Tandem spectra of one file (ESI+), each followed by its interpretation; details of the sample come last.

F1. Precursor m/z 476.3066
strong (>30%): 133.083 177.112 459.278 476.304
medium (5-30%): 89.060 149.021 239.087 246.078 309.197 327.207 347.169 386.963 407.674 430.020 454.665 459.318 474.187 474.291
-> Likely decaethylene glycol, OCCOCCOCCOCCOCCOCCOCCOCCOCCOCCO (C20H42O11, [M+NH4]+). Eluted at 2.8 min.

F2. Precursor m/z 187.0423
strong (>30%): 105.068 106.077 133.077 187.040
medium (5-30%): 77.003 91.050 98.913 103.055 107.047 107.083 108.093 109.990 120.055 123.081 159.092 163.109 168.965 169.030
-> Ion formula probably C8H11O3S+. A better scan would help confirm this. Eluted at 2.3 min.

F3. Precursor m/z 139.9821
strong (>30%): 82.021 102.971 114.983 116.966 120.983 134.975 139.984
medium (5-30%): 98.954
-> Reads as inorganic or metal-containing ion. A better scan would help confirm this. Eluted at 0.8 min.

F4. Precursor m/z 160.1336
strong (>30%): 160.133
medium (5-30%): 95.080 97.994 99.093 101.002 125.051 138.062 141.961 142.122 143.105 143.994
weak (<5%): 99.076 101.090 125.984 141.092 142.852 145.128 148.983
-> Composition C8H18NO2+; not identified further. Eluted at 2.6 min.

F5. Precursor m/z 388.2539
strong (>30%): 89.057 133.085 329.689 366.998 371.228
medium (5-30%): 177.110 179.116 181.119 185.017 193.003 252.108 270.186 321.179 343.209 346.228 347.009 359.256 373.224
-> Ion formula probably C16H38NO9+. A better scan would help confirm this. Much of the strong signal is not assigned to this ion. Eluted at 2.5 min.

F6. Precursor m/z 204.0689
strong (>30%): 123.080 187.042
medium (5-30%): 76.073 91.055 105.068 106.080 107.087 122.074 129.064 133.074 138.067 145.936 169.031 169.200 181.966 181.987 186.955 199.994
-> Ion formula probably C8H14NO3S+. This ion alone may not settle the call. Eluted at 2.3 min.
Peaks: 91.055 C7H7+; 105.068 C8H9+; 123.080 C8H11O+; 169.031 C8H9O2S+; 187.042 C8H11O3S+

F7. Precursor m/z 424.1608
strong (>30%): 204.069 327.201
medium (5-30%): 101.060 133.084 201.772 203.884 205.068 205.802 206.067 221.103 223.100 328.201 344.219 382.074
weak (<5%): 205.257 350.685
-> Candidate ion formulas, none certain: C21H30NO4S2+ 0.18. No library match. Eluted at 2.3 min.

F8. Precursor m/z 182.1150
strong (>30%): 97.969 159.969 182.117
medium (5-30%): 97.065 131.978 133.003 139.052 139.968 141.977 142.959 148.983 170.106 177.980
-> Ion formula probably C8H17NNaO2+. This ion alone may not settle the call. Much of the strong signal is not assigned to this ion. Eluted at 2.6 min.

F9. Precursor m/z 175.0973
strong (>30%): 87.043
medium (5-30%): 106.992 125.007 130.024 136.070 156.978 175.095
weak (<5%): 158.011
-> Ion formula probably C8H15O4+. A better scan would help confirm this. Eluted at 2.9 min.

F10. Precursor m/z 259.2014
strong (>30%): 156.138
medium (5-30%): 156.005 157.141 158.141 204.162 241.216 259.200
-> Candidate ion formulas, none certain: C13H27N2O3+ 0.23. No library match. Eluted at 2.3 min.

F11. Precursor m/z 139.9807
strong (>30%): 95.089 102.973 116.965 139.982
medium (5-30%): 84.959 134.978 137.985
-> Reads as inorganic or metal-containing ion. A better scan would help confirm this. Eluted at 2.1 min.

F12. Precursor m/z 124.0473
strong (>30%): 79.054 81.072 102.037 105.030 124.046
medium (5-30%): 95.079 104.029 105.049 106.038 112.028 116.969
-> Mass differences fit H2O to 106.038. No formula scored well. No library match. Eluted at 3.0 min.

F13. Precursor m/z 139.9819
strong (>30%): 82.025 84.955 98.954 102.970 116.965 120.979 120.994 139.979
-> Reads as inorganic or metal-containing ion. A better scan would help confirm this. Eluted at 1.7 min.

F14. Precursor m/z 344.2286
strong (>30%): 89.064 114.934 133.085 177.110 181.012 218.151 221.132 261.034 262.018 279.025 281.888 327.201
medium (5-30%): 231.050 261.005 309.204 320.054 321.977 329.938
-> Tentatively heptaethylene glycol, OCCOCCOCCOCCOCCOCCOCCO or a related isomer (C14H30O8, [M+NH4]+). Much of the strong signal is not assigned to this ion. Eluted at 2.4 min.

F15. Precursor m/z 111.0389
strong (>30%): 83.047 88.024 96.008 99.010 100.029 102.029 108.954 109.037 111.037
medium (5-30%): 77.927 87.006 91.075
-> No formula scored well. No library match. Eluted at 2.4 min.

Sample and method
Study organism: Homo sapiens
Instrument: maXis
Material: personal beauty product
Method: UPLC-Q-TOF maXis positive mode
Title: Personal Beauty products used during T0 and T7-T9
